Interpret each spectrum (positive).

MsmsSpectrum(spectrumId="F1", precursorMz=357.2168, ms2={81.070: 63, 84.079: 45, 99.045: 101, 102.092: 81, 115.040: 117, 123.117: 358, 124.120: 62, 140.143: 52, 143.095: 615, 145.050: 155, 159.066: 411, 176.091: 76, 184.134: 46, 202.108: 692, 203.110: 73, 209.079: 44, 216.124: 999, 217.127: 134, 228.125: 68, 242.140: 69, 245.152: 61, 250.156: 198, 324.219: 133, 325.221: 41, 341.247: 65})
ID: Probably not a sample metabolite as such: magnesium adduct ion, MgC17H34N2O2Cl+. Confidence 0.51. RT 176 s.

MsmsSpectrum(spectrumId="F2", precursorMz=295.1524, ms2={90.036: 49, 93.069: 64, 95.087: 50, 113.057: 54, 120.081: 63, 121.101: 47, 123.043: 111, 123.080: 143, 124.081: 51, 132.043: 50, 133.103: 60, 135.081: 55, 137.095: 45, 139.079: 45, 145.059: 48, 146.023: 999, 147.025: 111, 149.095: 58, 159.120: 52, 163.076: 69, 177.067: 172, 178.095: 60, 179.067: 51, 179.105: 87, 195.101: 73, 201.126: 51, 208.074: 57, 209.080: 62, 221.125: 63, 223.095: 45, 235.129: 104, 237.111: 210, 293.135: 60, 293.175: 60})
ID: Best ion formula, uncertain: C16H23O5+. This scan alone may not settle the call. Some main peaks are unassigned, so the spectrum may be mixed. RT 210 s.

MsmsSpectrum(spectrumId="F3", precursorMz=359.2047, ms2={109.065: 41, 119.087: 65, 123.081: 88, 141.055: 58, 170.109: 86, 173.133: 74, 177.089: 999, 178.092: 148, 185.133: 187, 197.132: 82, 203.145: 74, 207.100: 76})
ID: Best ion formula, uncertain: C22H31O2S+. This scan alone may not settle the call. Some main peaks are unassigned, so the spectrum may be mixed. RT 223 s.

MsmsSpectrum(spectrumId="F4", precursorMz=441.3009, ms2={107.086: (242, "C8H11+"), 109.102: 382, 121.102: (312, "C9H13+"), 157.102: (278, "C12H13+"), 171.081: (358, "C12H11O+"), 171.118: (310, "C13H15+"), 173.096: (422, "C12H13O+"), 181.101: (269, "C14H13+"), 183.118: (385, "C14H15+"), 195.116: (309, "C15H15+"), 197.133: (578, "C15H17+"), 199.113: (270, "C14H15O+"), 209.133: (225, "C16H17+"), 215.180: (458, "C16H23+"), 221.133: (322, "C17H17+"), 223.149: (519, "C17H19+"), 225.165: (209, "C17H21+"), 235.150: 302, 237.163: (452, "C18H21+"), 239.144: (571, "C17H19O+"), 247.148: 225, 249.166: 328, 261.163: 227, 263.147: 291, 263.180: (720, "C20H23+"), 264.183: 217, 265.160: (745, "C19H21O+"), 266.163: 224, 277.160: 248, 279.175: (220, "C20H23O+"), 291.174: 336, 305.191: 574, 333.259: (267, "C25H33+"), 375.270: (999, "C27H35O+ loss of CH6O3"), 376.271: 302, 393.279: (259, "C27H37O2+ loss of CH4O2")})
ID: Best ion formula, uncertain: C28H41O4+. Confidence 0.53. RT 257 s.
Candidates for C28H40O4 [M+H]+, with the chance of each: CC(C=CC(CO)C(C)(C)O)C1CCC2=C3C=CC4=CC(=O)CCC4(C)C3CC(O)C21C, p=0.15; Asperergoster A, CC(C=CC(C)C(C)(C)O)C1CC(O)C2=C3C=CC4=CC(=O)CCC4(C)C3CC(O)C21C, p=0.10; CC(C)C(C)C=CC(C)C1CC(O)C2=C3C=CC4=CC(=O)CCC4(C)C3(O)C(O)CC21C, p=0.04; none of these, p=0.71

MsmsSpectrum(spectrumId="F5", precursorMz=212.2017, ms2={69.072: 48, 81.071: (73, "C6H9+"), 83.086: (78, "C6H11+"), 84.082: 56, 97.102: (73, "C7H13+"), 121.099: 92, 122.103: 44, 123.079: 55, 126.092: 46, 137.059: 41, 151.111: 47, 170.154: (417, "C10H20NO+ loss of C3H6"), 194.188: 43, 212.202: (999, "C13H26NO+ (precursor)")})
ID: Likely formula C13H25NO ([M+H]+, ion C13H26NO+). Confidence 0.84. RT 263 s.
Candidates for C13H25NO [M+H]+, with the chance of each: N-Ethyl-4-menthane-3-carboxamide, CCNC(=O)C1CC(C)CCC1C(C)C, p=0.33; none of these, p=0.67

MsmsSpectrum(spectrumId="F6", precursorMz=376.2605, ms2={125.070: (33, "C6H9N2O+"), 126.056: (24, "C6H8NO2+"), 191.119: 28, 208.145: 65, 209.129: (202, "C11H17N2O2+"), 210.117: 20, 210.127: 21, 218.129: (87, "C12H16N3O+"), 219.114: (28, "C12H15N2O2+"), 274.192: (18, "C16H24N3O+"), 275.176: (116, "C16H23N2O2+ (*c1cc(NC(=O)C(C)(C)C)cc(NC(=O)C(C)(C)C)c1)"), 276.180: 19, 292.203: 305, 293.188: 172, 294.191: 36, 302.187: 350, 303.190: 83, 358.250: (34, "C21H32N3O2+ loss of H2O"), 376.261: (999, "C21H34N3O3+ (precursor)")})
ID: Likely CC(C)(C)C(=O)Nc1cc(NC(=O)C(C)(C)C)cc(NC(=O)C(C)(C)C)c1 (C21H33N3O3, [M+H]+). Likely class: Benzene and substituted derivatives. Confidence 0.71. RT 266 s.
Candidates for C21H33N3O3 [M+H]+, with the chance of each: CC(C)(C)C(=O)Nc1cc(NC(=O)C(C)(C)C)cc(NC(=O)C(C)(C)C)c1, p=0.71; none of these, p=0.29

MsmsSpectrum(spectrumId="F7", precursorMz=393.2865, ms2={149.022: 40, 292.207: 52, 293.185: (83, "C16H25N2O3+"), 302.190: 133, 376.261: (999, "C21H34N3O3+ loss of NH3"), 377.264: 290, 378.264: 50})
ID: Tentatively CC(C)(C)C(=O)Nc1cc(NC(=O)C(C)(C)C)cc(NC(=O)C(C)(C)C)c1 (C21H33N3O3, [M+NH4]+). Confidence 0.65. RT 267 s.
Candidates for C21H33N3O3 [M+NH4]+, with the chance of each: CC(C)(C)C(=O)Nc1cc(NC(=O)C(C)(C)C)cc(NC(=O)C(C)(C)C)c1, p=0.65; N-[3,5-bis(2-methylbutanoylamino)phenyl]-2-methylbutanamide, CCC(C)C(=O)Nc1cc(NC(=O)C(C)CC)cc(NC(=O)C(C)CC)c1, p=0.05; none of these, p=0.30

MsmsSpectrum(spectrumId="F8", precursorMz=817.5189, ms2={100.113: (381, "C6H14N+"), 101.116: 75, 123.042: 71, 137.056: 62, 156.103: 82, 179.073: 45, 181.083: (61, "C6H9N6O+"), 195.101: 75, 209.080: 49, 227.177: (110, "C12H23N2O2+"), 228.174: (47, "C16H22N+"), 237.108: 44, 256.167: 999, 257.172: 132, 308.196: (46, "C16H26N3O3+"), 336.195: 46, 383.269: 238, 384.276: 47, 407.266: 90, 435.261: 254, 436.265: 54, 515.270: 40, 562.359: 399, 563.361: 120, 690.421: 231, 691.424: 103, 817.519: (480, "C41H69N8O9+ (precursor)")})
ID: Best ion formula, uncertain: C41H69N8O9+. Confidence 0.66. RT 283 s.

MsmsSpectrum(spectrumId="F9", precursorMz=770.5385, ms2={86.097: (187, "C5H12N+"), 231.208: (58, "C17H27+"), 255.171: (170, "C13H23N2O3+"), 268.165: (117, "C13H22N3O3+"), 340.260: 350, 341.262: 61, 368.255: 999, 369.259: 201, 453.308: 770, 454.313: 182, 522.330: (392, "C26H44N5O6+"), 523.332: 110, 540.341: (171, "C26H46N5O7+"), 541.345: 64, 635.413: 154, 636.419: (78, "C34H58N3O8+"), 752.529: (80, "C38H70N7O8+ loss of H2O"), 770.541: (45, "C38H72N7O9+ (precursor)")})
ID: Tentatively CCCCCCCC(=O)NCC(=O)NC(C)C(=O)NC(CC(C)C)C(=O)NC(C)(C)C(=O)NC(CO)C(=O)NC(C(=O)NC(CO)CC(C)C)C(C)CC or a related isomer (C38H71N7O9, [M+H]+). Confidence 0.52. RT 299 s.
Candidates for C38H71N7O9 [M+H]+, with the chance of each: CCCCCCCC(=O)NCC(=O)NC(C)C(=O)NC(CC(C)C)C(=O)NC(C)(C)C(=O)NC(CO)C(=O)NC(C(=O)NC(CO)CC(C)C)C(C)CC, p=0.23; none of these, p=0.77

MsmsSpectrum(spectrumId="F10", precursorMz=319.2249, ms2={81.071: (45, "C6H9+"), 91.055: (48, "C7H7+"), 95.086: (43, "C7H11+"), 97.065: (74, "C6H9O+"), 109.065: (47, "C7H9O+"), 111.044: (62, "C6H7O2+"), 121.100: (89, "C9H13+"), 123.115: 62, 137.059: 999, 138.065: 76, 147.041: 45, 155.069: (42, "C8H11O3+"), 165.054: (490, "C9H9O3+"), 166.061: 47, 181.047: 46, 191.070: (67, "C11H11O3+"), 193.049: 90, 201.087: 41, 225.095: 93, 243.105: 68, 261.107: 69, 261.150: 66, 282.315: 114, 317.218: 43, 319.225: 326})
ID: Best ion formula, uncertain: C20H31O3+. Confidence 0.76. RT 301 s.

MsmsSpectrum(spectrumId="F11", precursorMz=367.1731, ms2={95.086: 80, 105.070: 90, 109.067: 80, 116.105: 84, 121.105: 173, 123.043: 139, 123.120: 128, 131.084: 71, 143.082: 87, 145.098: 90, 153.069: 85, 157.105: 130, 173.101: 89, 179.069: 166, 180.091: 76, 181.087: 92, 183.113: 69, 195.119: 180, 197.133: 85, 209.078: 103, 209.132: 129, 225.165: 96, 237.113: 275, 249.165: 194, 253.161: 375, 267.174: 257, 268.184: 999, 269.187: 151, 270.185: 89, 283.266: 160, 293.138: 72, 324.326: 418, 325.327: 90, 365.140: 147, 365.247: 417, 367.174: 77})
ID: Best ion formula, uncertain: C17H28NaO7+. The call may need more than this one scan. Some main peaks are unassigned, so the spectrum may be mixed. RT 314 s.

MsmsSpectrum(spectrumId="F12", precursorMz=540.4271, ms2={102.092: (92, "C5H12NO+"), 123.117: (158, "C9H15+"), 283.264: (359, "C18H35O2+"), 284.268: 79, 340.322: (999, "C21H42NO2+"), 341.325: 265, 342.330: 45, 366.339: 53, 540.425: (195, "C31H58NO6+ (precursor)")})
ID: Likely formula C31H57NO6 ([M+H]+, ion C31H58NO6+). Confidence 0.80. RT 319 s.
Candidates for C31H57NO6 [M+H]+, with the chance of each: CCCCCCCCCCCCCCCC(=O)OCCN1C(C)(C)CC(OC(=O)CCC(=O)O)CC1(C)C (in silico), p=0.23; none of these, p=0.77

MsmsSpectrum(spectrumId="F13", precursorMz=399.2292, ms2={106.065: (390, "C7H8N+"), 132.044: (111, "C8H6NO+"), 150.055: (999, "C8H8NO2+"), 151.059: 98, 206.119: 49})
ID: Tentatively CCCCOC(=O)Nc1ccc(Cc2ccc(NC(=O)OCCCC)cc2)cc1 or a related isomer (C23H30N2O4, [M+H]+). Likely class: Benzene and substituted derivatives. Confidence 0.50. RT 324 s.
Candidates for C23H30N2O4 [M+H]+, with the chance of each: CCCCOC(=O)Nc1ccc(Cc2ccc(NC(=O)OCCCC)cc2)cc1, p=0.20; CC(C)COC(=O)Nc1ccc(Cc2ccc(NC(=O)OCC(C)C)cc2)cc1, p=0.19; none of these, p=0.61

MsmsSpectrum(spectrumId="F14", precursorMz=441.2104, ms2={83.048: (397, "C5H7O+"), 107.088: 319, 109.102: (515, "C8H13+"), 119.088: 325, 121.062: (521, "C6H10NaO+"), 123.043: 771, 123.080: 434, 137.059: 999, 139.073: (331, "C6H12NaO2+"), 151.076: 325, 153.089: 471, 165.053: (852, "C7H10NaO3+"), 169.087: 359, 177.094: 403, 179.068: (471, "C8H12NaO3+"), 181.083: (593, "C8H14NaO3+"), 183.066: (727, "C9H11O4+"), 193.085: (315, "C11H13O3+"), 193.127: 371, 197.078: (537, "C8H14NaO4+"), 207.101: (368, "C12H15O3+"), 211.092: 384, 223.096: (387, "C12H15O4+"), 237.109: 646, 237.148: (590, "C14H21O3+"), 251.091: 319, 251.129: 721, 255.119: (509, "C11H20NaO5+"), 267.116: 337, 279.123: 309, 281.137: 309, 309.132: (406, "C14H22NaO6+"), 340.317: 496, 439.128: 293, 439.187: 321, 439.235: 312})
ID: Likely formula C20H34O9 ([M+Na]+, ion C20H34NaO9+). This scan alone may not settle the call. Confidence 0.71. RT 330 s.

MsmsSpectrum(spectrumId="F15", precursorMz=468.4418, ms2={102.092: (131, "C5H12NO+"), 123.117: (42, "C9H15+"), 311.295: (655, "C20H39O2+"), 312.299: 151, 328.322: (163, "C20H42NO2+"), 329.325: 40, 368.354: (999, "C23H46NO2+"), 369.357: 267, 468.442: (492, "C29H58NO3+ (precursor)")})
ID: Tentatively CCCCCCCCCCCCCCCCCC(=O)OCCN1C(C)(C)CC(O)CC1(C)C or a related isomer (C29H57NO3, [M+H]+). Likely class: Fatty Acyls. Confidence 0.63. RT 330 s.
Candidates for C29H57NO3 [M+H]+, with the chance of each: CCCCCCCCCCCCCCCCCC(=O)OCCN1C(C)(C)CC(O)CC1(C)C, p=0.63; none of these, p=0.37

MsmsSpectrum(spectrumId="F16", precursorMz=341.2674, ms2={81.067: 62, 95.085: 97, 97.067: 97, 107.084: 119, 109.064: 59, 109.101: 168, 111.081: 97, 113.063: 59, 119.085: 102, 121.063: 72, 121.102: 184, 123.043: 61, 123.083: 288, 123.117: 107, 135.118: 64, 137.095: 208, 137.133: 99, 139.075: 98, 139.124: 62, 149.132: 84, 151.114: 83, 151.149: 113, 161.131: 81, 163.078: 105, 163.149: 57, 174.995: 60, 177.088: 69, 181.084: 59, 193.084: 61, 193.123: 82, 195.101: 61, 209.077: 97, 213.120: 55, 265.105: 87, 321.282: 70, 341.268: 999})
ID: Best ion formula, uncertain: C20H37O4+. This scan alone may not settle the call. RT 335 s.

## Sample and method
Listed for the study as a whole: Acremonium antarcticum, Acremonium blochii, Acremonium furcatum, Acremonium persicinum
Acquired on: impact HD
Preparation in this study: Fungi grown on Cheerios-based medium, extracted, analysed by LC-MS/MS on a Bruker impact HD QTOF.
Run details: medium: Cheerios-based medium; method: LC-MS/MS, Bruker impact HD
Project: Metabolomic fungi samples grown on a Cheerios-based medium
Tags: Metabolomic, fungi, Microbes, Cheerios
Accession: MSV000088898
